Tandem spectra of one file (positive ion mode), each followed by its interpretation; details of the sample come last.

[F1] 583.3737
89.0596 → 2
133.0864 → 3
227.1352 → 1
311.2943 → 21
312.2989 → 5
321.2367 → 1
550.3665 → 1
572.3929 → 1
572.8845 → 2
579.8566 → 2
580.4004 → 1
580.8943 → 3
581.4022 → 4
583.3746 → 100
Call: Low-mass fragments fit 133.0864 C6H13O3+, 89.0596 C4H9O2+. Observed at 7.7 min.

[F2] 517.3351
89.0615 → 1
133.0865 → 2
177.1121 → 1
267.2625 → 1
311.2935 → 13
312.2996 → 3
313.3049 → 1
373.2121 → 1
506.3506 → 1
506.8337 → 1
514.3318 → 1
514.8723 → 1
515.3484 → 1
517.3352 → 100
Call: Best ion formula, uncertain: C27H49O9+. This scan alone may not settle the call. Observed at 7.8 min.

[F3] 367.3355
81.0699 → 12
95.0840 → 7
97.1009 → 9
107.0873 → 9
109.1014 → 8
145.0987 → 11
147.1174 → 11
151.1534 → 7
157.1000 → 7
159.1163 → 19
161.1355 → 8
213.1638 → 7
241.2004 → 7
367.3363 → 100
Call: Main product ions: 159.1163 C12H15+, 147.1174 C11H15+, 97.1009 C7H13+, 81.0699 C6H9+. Ion formula C27H43+; adduct and structure open. Observed at 7.8 min.
